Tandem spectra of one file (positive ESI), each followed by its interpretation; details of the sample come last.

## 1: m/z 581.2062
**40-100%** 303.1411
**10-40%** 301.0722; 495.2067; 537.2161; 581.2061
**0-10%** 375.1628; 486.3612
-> Neutral losses: CO2 to 537.2161, C3H2O3 to 495.2067. Formula candidates: C22H38NaO16+ 0.64. The first would be C22H38O16 as [M+Na]+. Assuming C22H38NaO16+: assigned ions: 537.2161 C21H38NaO14+, 303.1411 C12H24NaO7+, 301.0722 C16H13O6+. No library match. Observed at 1.9 min.

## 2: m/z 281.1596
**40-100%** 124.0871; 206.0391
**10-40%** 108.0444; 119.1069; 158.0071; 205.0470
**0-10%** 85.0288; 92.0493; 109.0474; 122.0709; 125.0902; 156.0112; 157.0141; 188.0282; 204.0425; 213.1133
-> Best ion formula, uncertain: C12H25O7+. Some main peaks are unassigned, so the spectrum may be mixed. Observed at 1.9 min.

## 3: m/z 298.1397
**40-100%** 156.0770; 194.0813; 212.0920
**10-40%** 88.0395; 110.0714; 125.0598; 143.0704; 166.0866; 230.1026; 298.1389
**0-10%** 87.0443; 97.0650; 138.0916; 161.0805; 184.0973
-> Formula candidates: C13H20N3O5+ 0.56. The first would be C13H19N3O5 as [M+H]+. Assuming C13H20N3O5+: fragment formulas: 230.1026 C10H16NO5+, 212.0920 C10H14NO4+, 194.0813 C10H12NO3+, 184.0973 C9H14NO3+, 166.0866 C9H12NO2+, 161.0805 C7H13O4+, 156.0770 C6H10N3O2+, 143.0704 C7H11O3+, 138.0916 C8H12NO+, 125.0598 C7H9O2+, 110.0714 C5H8N3+, 97.0650 C6H9O+, 88.0395 C3H6NO2+. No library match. Observed at 2.0 min.

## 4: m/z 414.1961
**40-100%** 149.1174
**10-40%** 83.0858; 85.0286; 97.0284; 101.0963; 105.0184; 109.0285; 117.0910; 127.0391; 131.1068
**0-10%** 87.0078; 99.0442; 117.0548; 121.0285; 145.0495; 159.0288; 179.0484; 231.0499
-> Small ions: 149.1174 C7H17O3+, 131.1068 C7H15O2+, 127.0391 C6H7O3+, 117.0910 C6H13O2+, 117.0548 C5H9O3+, 109.0285 C6H5O2+, 105.0184 C3H5O4+, 101.0963 C6H13O+, 97.0284 C5H5O2+, 85.0286 C4H5O2+, 83.0858 C6H11+. Formula candidates: C16H32NO11+ 0.28. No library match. Observed at 2.0 min.

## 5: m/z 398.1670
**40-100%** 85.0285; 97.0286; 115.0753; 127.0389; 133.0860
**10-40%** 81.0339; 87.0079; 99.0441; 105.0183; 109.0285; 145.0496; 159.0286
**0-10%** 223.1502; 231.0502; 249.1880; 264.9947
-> Small ions: 133.0860 C6H13O3+, 127.0389 C6H7O3+, 115.0753 C6H11O2+, 109.0285 C6H5O2+, 105.0183 C3H5O4+, 99.0441 C5H7O2+, 97.0286 C5H5O2+, 87.0079 C3H3O3+, 85.0285 C4H5O2+, 81.0339 C5H5O+. Formula candidates: C16H32NO6S2+ 0.11. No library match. Observed at 2.0 min.

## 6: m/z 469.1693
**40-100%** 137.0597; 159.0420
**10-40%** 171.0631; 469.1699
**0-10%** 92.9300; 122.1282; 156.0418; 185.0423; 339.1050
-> Likely CCC(C)(O)C(O)C(=O)OCc1ccc(OC2OC(CO)C(O)C(O)C2O)c(OC)c1 or a close isomer (C20H30O11, [M+Na]+). Likely class: Organooxygen compounds. Observed at 2.1 min.
Ranked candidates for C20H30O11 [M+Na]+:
  CCC(C)(O)C(O)C(=O)OCc1ccc(OC2OC(CO)C(O)C(O)C2O)c(OC)c1, p=23%
  not listed, p=77%
Peak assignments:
  137.0597 C8H9O2+
  159.0420 C8H8NaO2+
  171.0631 C6H12NaO4+
  185.0423 C6H10NaO5+
  339.1050 C14H20NaO8+
  469.1699 C20H30NaO11+ precursor

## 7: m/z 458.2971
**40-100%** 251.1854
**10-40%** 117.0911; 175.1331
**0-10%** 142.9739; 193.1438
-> Formula candidates: C20H44NO10+ 0.75. The first would be C20H40O10 as [M+NH4]+. Assuming C20H44NO10+: peaks explained: 251.1854 C12H27O5+, 193.1438 C9H21O4+, 175.1331 C9H19O3+, 117.0911 C6H13O2+. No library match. Observed at 2.1 min.

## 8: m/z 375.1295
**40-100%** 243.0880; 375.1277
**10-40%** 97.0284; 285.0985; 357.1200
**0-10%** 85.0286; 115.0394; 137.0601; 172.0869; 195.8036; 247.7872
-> Neutral losses: C5H8O4 to 243.0880. Small ions: 172.0869 C10H10N3+, 97.0284 C5H5O2+, 85.0286 C4H5O2+. Formula candidates: C17H19N4O6+ 0.25. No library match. Observed at 2.2 min.

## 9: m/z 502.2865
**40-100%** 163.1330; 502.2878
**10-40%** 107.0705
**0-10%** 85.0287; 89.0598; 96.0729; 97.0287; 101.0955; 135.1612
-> Best ion formula, uncertain: C21H44NO12+. Observed at 2.2 min.
Peak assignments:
  85.0287 C4H5O2+
  89.0598 C4H9O2+
  107.0705 C4H11O3+
  163.1330 C8H19O3+
  502.2878 C21H44NO12+ precursor

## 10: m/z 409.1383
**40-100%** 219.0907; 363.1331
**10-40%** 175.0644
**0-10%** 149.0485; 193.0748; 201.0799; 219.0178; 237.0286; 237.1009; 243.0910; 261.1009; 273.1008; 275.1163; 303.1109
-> Likely metal adduct ion. Observed at 2.2 min.

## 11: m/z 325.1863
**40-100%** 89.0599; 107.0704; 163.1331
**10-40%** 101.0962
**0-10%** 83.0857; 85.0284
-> Likely CCCCOCCOCCOC1OC(CO)C(O)C(O)C1O or a close isomer (C14H28O8, [M+H]+). Likely class: Organooxygen compounds. Observed at 2.2 min.
Ranked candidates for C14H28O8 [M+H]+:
  CCCCOCCOCCOC1OC(CO)C(O)C(O)C1O, p=72%
  not listed, p=28%
Peak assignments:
  83.0857 C6H11+
  89.0599 C4H9O2+
  101.0962 C6H13O+
  107.0704 C4H11O3+
  163.1331 C8H19O3+

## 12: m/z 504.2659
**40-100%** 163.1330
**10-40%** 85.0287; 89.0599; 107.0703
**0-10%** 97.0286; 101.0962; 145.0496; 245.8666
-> Formula candidates: C20H42NO13+ 0.86. The first would be C20H38O13 as [M+NH4]+. Assuming C20H42NO13+: assigned ions: 163.1330 C8H19O3+, 145.0496 C6H9O4+, 107.0703 C4H11O3+, 101.0962 C6H13O+, 97.0286 C5H5O2+, 89.0599 C4H9O2+, 85.0287 C4H5O2+. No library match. Observed at 2.2 min.

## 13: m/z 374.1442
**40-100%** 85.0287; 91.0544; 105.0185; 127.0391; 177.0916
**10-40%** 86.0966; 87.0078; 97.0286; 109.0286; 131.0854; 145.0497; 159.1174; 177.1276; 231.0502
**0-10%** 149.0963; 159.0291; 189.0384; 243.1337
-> [M+NH4]+ of C16H20O9; a weak lead is O=C(O)CC(=O)OCC1OC(OCc2ccccc2)C(O)C(O)C1O or something close to it. Observed at 2.3 min.
Ranked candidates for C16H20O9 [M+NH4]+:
  O=C(O)CC(=O)OCC1OC(OCc2ccccc2)C(O)C(O)C1O, p=62%
  not listed, p=38%
Peak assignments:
  85.0287 C4H5O2+
  87.0078 C3H3O3+
  91.0544 C7H7+
  97.0286 C5H5O2+
  105.0185 C3H5O4+
  109.0286 C6H5O2+
  127.0391 C6H7O3+
  131.0854 C10H11+
  145.0497 C6H9O4+
  159.0291 C6H7O5+
  159.1174 C12H15+
  177.0916 C11H13O2+
  177.1276 C12H17O+
  231.0502 C9H11O7+

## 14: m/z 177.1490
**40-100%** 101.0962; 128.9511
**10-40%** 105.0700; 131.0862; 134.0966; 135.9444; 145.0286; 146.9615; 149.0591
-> Best ion formula, uncertain: C9H21O3+. The call may need more than this one scan. Observed at 2.4 min.

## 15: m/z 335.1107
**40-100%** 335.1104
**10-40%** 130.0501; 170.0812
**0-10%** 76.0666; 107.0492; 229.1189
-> Small ions: 170.0812 C8H12NO3+, 130.0501 C5H8NO3+, 107.0492 C7H7O+. No confident formula. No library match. Observed at 2.5 min.

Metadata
Organism or sample type: Cucumis melo
MS platform: Q Exactive
Preparation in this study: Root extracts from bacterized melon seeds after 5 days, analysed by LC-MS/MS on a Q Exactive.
Setting: root position: extremo
Treatment: uninoculated control
Material: seed root
Time: 5 days
Dataset: Bacterized roots 3
